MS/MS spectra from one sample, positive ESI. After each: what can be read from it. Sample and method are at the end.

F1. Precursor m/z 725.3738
159.1148 (3), 283.2405 (4), 284.2472 (3), 425.2632 (5, C25H38NaO4+), 485.2887 (7, C27H42NaO6+), 545.3121 (3, C24H49O13+ (loss of C11H9NaO)), 603.3509 (5), 605.3295 (9), 606.3379 (6), 663.3757 (6), 665.3517 (19), 666.3553 (10), 723.3943 (24), 725.3720 (100, C35H58NaO14+ precursor)
Best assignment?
Ion formula probably C35H58NaO14+. A better scan would help confirm this. Retention time: 6.6 min.

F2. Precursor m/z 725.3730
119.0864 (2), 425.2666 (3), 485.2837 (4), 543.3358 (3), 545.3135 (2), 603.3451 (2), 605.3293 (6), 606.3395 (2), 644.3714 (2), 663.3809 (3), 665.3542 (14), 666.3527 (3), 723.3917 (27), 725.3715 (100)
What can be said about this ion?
Ion formula probably C35H58NaO14+. A better scan would help confirm this. Retention time: 6.6 min.

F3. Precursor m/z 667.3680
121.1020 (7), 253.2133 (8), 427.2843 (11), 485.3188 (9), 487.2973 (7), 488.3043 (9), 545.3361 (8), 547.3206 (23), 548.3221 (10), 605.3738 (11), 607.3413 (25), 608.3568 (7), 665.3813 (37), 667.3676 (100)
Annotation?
No confident formula. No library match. Retention time: 6.6 min.

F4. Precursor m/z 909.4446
467.2586 (7), 490.2906 (5), 539.4124 (5, C28H59O9+), 549.3216 (14, C25H50NaO11+), 609.3504 (11, C29H53O13+), 611.3416 (5), 669.3710 (7, C31H57O15+), 670.3511 (5), 729.3868 (13), 731.3976 (5), 789.4001 (8), 790.4062 (6, C40H63NaO14+•), 849.4236 (14, C42H66NaO16+ (loss of C2H4O2)), 909.4444 (100, C44H70NaO18+ precursor)
What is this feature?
Ion formula probably C44H70NaO18+. Retention time: 6.5 min.

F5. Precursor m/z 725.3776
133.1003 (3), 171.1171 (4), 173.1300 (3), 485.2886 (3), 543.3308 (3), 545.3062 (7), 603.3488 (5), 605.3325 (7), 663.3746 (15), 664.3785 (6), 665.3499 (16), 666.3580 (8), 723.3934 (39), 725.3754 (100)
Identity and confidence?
By mass alone: 171.1171 C13H15+, 133.1003 C10H13+. No confident formula. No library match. Retention time: 6.6 min.

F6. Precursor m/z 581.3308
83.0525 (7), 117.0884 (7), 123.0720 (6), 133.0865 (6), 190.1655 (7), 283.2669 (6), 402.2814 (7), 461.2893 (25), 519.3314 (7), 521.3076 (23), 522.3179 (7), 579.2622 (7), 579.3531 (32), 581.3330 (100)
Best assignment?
Ion formula probably C31H49O10+. A better scan would help confirm this. Retention time: 6.6 min.

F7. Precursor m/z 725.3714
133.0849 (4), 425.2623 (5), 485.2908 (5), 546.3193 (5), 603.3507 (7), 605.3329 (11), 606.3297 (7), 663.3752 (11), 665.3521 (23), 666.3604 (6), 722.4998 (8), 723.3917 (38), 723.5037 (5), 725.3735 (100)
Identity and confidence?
Ion formula probably C35H58NaO14+. A better scan would help confirm this. Retention time: 6.5 min.

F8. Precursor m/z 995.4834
135.1211 (6), 199.1535 (6), 273.1331 (7, C13H21O6+), 307.1929 (6), 575.3344 (10, C34H48NaO6+), 635.3558 (7), 695.3741 (9, C38H56NaO10+), 755.3934 (7), 755.4444 (7), 815.4149 (10, C42H64NaO14+ (loss of C6H12O6)), 875.4521 (7), 935.4788 (8), 936.4717 (8), 995.4815 (100, C48H76NaO20+ precursor)
Which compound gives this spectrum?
Ion formula probably C48H76NaO20+. A better scan would help confirm this. Retention time: 6.5 min.

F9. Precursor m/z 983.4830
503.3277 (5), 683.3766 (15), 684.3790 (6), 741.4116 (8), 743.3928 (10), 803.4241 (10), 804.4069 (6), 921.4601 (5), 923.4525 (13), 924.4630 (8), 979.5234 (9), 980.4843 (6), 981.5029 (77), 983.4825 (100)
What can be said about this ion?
Ion formula probably C47H76NaO20+. Retention time: 6.6 min.

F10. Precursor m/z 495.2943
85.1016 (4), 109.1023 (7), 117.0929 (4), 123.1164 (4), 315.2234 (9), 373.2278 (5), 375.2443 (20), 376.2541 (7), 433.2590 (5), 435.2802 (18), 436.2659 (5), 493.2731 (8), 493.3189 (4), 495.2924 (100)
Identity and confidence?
Ion formula probably C25H44NaO8+. A better scan would help confirm this. Retention time: 6.6 min.

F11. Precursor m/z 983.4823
563.3334 (4, C33H48NaO6+), 623.3560 (6), 681.4022 (4), 741.4186 (4), 743.3953 (7, C39H60NaO12+), 803.4281 (4), 863.4401 (4), 921.4830 (5, C46H74NaO17+ (loss of CH2O3)), 923.4602 (14, C45H72NaO18+ (loss of C2H4O2)), 924.4630 (3), 979.5380 (4), 980.5251 (6), 981.5021 (26), 983.4863 (100, C47H76NaO20+ precursor)
What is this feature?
Ion formula probably C47H76NaO20+. A better scan would help confirm this. Retention time: 6.6 min.

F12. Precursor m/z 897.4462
535.3455 (3), 537.3166 (5, C31H46NaO6+), 597.3420 (3), 657.3618 (7), 715.4045 (3), 717.3883 (6), 718.3881 (3), 777.4047 (4), 835.4459 (3, C42H68NaO15+ (loss of CH2O3)), 837.4260 (13), 838.4285 (7), 893.4805 (3), 895.4652 (39), 897.4471 (100, C43H70NaO18+ precursor)
Which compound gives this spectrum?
Ion formula probably C43H70NaO18+. A better scan would help confirm this. Retention time: 6.5 min.

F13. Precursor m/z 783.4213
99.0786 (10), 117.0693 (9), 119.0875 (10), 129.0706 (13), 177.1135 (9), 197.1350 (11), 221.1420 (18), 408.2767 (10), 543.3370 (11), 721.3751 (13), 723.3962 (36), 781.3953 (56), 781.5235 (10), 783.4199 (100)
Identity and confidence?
Mass differences fit C2H4O2 to 723.3962. By mass alone: 129.0706 C10H9+, 117.0693 C9H9+. No confident formula. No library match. Retention time: 6.6 min.

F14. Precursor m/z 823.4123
133.0887 (5), 147.1194 (5), 463.2845 (8, C21H44NaO9+), 523.3084 (12), 583.3251 (9), 583.3571 (7, C33H52NaO7+), 584.3516 (5), 643.3467 (5, C34H52NaO10+ (loss of C6H12O6)), 703.3517 (12), 763.3850 (14, C38H60NaO14+ (loss of C2H4O2)), 764.3773 (6), 820.6057 (10), 821.4752 (5), 823.4092 (100, C40H64NaO16+ precursor)
Best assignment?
Ion formula probably C40H64NaO16+. A better scan would help confirm this. Retention time: 6.5 min.

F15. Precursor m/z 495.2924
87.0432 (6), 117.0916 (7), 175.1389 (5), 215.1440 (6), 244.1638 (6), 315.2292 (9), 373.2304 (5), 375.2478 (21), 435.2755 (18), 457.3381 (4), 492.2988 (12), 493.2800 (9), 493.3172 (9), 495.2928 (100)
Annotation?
Mass differences fit C6H12O6 to 315.2292. By mass alone: 117.0916 C6H13O2+, 87.0432 C4H7O2+. No confident formula. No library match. Retention time: 6.6 min.

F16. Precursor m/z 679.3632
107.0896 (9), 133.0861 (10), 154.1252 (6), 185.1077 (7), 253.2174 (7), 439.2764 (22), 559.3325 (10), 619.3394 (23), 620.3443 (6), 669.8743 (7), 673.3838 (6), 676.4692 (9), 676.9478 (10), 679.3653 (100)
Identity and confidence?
Mass differences fit C2H4O2 to 619.3394. By mass alone: 133.0861 C6H13O3+. No confident formula. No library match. Retention time: 6.6 min.

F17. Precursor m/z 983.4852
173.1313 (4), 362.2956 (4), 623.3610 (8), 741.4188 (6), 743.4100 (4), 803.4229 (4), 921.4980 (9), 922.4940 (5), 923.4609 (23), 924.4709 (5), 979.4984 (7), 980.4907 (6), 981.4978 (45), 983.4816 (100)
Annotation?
Ion formula probably C47H76NaO20+. A better scan would help confirm this. Retention time: 6.6 min.

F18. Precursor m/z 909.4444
131.0837 (7), 159.1162 (4, C12H15+), 171.1184 (6), 185.1324 (4, C14H17+), 225.1618 (6), 527.3384 (4), 549.3197 (4, C32H46NaO6+), 609.3314 (12, C25H53O16+), 669.3572 (5, C36H54NaO10+), 729.3812 (5, C38H58NaO12+ (loss of C6H12O6)), 789.4064 (8), 849.4213 (9, C42H66NaO16+ (loss of C2H4O2)), 849.4636 (5), 909.4476 (100, C44H70NaO18+ precursor)
What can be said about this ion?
Ion formula probably C44H70NaO18+. A better scan would help confirm this. Retention time: 6.5 min.

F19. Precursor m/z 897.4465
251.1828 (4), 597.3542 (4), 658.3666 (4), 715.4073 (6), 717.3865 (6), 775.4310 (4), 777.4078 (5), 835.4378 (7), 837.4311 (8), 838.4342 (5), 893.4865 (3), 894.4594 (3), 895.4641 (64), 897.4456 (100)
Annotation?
Ion formula probably C43H70NaO18+. A better scan would help confirm this. Retention time: 6.5 min.

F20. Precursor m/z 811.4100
451.2802 (3), 509.3177 (3), 511.3134 (4, C24H47O11+), 571.3295 (5, C26H51O13+), 631.3428 (4, C35H51O10+ (loss of C6H12O6)), 633.3467 (2, C31H53O13+ (loss of C10H10O3)), 691.3633 (4, C37H55O12+ (loss of C4H8O4)), 692.3653 (3), 749.4069 (3, C40H61O13+ (loss of CH2O3)), 750.4224 (2), 751.3862 (13, C39H59O14+ (loss of C2H4O2)), 752.3943 (5, C39H60O14+•), 809.4329 (22), 811.4098 (100, C41H63O16+ precursor)
What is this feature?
Ion formula probably C41H63O16+. A better scan would help confirm this. Retention time: 6.5 min.
Possible structures for C41H62O16 [M+H]+ (probability): CCOCC1C2(C)CCC3C(C)(C(OC(C)=O)C(OC(C)=O)C4(C)C3(O)CC(C)C3OC34C(=O)OC)C2C(OC(C)=O)C(OC(C)=O)C1(COC)C(C)OC(C)=O, p=8%; CCOCC1(C(C)OC(C)=O)C(OC(C)=O)C(OC(C)=O)C2C(C)(CCC3C2(C)C(OC(C)=O)C(OC(C)=O)C2(C)C3(O)CC(C)C3OC32C(=O)OC)C1COC, p=7%; none of these, p=85%

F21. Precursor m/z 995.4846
195.1164 (6, C15H15+), 434.3161 (8), 575.3289 (7, C25H51O14+), 635.3492 (10, C27H55O16+), 636.3688 (8), 695.3754 (11, C38H56NaO10+), 755.3848 (11), 756.4045 (7, C40H61NaO12+•), 815.4399 (7), 816.4225 (7, C42H65NaO14+•), 875.4546 (9, C41H72NaO18+ (loss of C7H4O2)), 935.4600 (20, C46H72NaO18+ (loss of C2H4O2)), 936.4548 (8), 995.4805 (100, C48H76NaO20+ precursor)
What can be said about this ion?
Ion formula probably C48H76NaO20+. Retention time: 6.6 min.

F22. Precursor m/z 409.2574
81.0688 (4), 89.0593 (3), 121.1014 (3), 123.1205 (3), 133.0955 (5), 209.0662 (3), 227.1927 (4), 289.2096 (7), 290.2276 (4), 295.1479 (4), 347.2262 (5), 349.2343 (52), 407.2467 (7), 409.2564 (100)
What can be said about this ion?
Ion formula probably C23H37O6+. A better scan would help confirm this. Retention time: 6.6 min.

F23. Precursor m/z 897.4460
133.1011 (5, C10H13+), 537.3223 (5), 597.3445 (6), 598.3369 (5, C31H50O11+•), 657.3615 (7), 715.4014 (4), 717.3845 (7), 775.4289 (4), 777.4205 (4), 837.4225 (13, C41H66NaO16+ (loss of C2H4O2)), 838.4308 (4), 895.3733 (4), 895.4661 (39), 897.4467 (100, C43H70NaO18+ precursor)
What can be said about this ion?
Ion formula probably C43H70NaO18+. A better scan would help confirm this. Retention time: 6.5 min.

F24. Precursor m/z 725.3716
283.2436 (4), 425.2654 (4, C25H38NaO4+), 485.2866 (4, C27H42NaO6+), 486.2900 (2), 545.3141 (6, C24H49O13+ (loss of C11H9NaO)), 603.3575 (3, C27H55O14+ (loss of C8H3Na)), 605.3292 (7), 606.3316 (3), 663.3735 (5, C34H56NaO11+ (loss of CH2O3)), 664.3716 (3), 665.3517 (15), 666.3458 (7), 723.3958 (29), 725.3743 (100, C35H58NaO14+ precursor)
What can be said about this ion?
Ion formula probably C35H58NaO14+. A better scan would help confirm this. Retention time: 6.6 min.

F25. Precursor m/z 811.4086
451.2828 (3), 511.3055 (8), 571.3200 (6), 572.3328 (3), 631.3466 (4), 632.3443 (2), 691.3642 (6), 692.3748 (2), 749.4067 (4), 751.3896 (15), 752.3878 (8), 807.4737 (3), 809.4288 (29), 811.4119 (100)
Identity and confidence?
Ion formula probably C39H64NaO16+. A better scan would help confirm this. Retention time: 6.5 min.

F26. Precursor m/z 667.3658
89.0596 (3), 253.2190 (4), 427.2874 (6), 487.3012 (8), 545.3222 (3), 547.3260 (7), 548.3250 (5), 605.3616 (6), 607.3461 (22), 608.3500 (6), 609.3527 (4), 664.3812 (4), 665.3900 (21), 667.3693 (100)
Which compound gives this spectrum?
Mass differences fit C2H4O2 to 607.3461, C6H12O6 to 487.3012. By mass alone: 89.0596 C4H9O2+. No confident formula. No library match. Retention time: 6.6 min.

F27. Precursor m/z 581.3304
81.0717 (6), 89.0612 (4), 123.1187 (5), 147.1164 (4, C11H15+), 186.1395 (5, C14H18+•), 341.2481 (4, C23H33O2+), 401.2686 (10, C25H37O4+ (loss of C6H12O6)), 459.3202 (6), 461.2917 (16, C27H41O6+ (loss of C4H8O4)), 462.2846 (6), 521.3121 (35, C29H45O8+ (loss of C2H4O2)), 522.3114 (12), 579.3503 (20), 581.3300 (100, C31H49O10+ precursor)
Which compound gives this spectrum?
Ion formula probably C31H49O10+. A better scan would help confirm this. Retention time: 6.6 min.

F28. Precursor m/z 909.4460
407.2914 (6), 489.3032 (6), 549.3156 (12, C32H46NaO6+), 550.3158 (7, C30H46O9+•), 609.3452 (9), 669.3631 (7), 670.3648 (8, C36H55NaO10+•), 729.3865 (10), 789.3913 (10), 849.4290 (12, C44H65O16+ (loss of H5NaO2)), 850.4173 (8), 851.4233 (6), 906.6776 (9), 909.4456 (100, C44H70NaO18+ precursor)
Best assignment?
Ion formula probably C44H70NaO18+. Retention time: 6.5 min.

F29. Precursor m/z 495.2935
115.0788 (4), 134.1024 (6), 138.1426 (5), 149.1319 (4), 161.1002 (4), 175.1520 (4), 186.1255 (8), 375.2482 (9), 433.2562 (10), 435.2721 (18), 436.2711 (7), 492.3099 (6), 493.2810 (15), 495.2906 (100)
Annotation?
Ion formula probably C25H44NaO8+. A better scan would help confirm this. Retention time: 6.6 min.

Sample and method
Species: Homo sapiens
MS platform: maXis
Study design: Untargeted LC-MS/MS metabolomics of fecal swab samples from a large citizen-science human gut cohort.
Material: feces
Extract: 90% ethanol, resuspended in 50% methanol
Project: AmericanGut3K dataset
MassIVE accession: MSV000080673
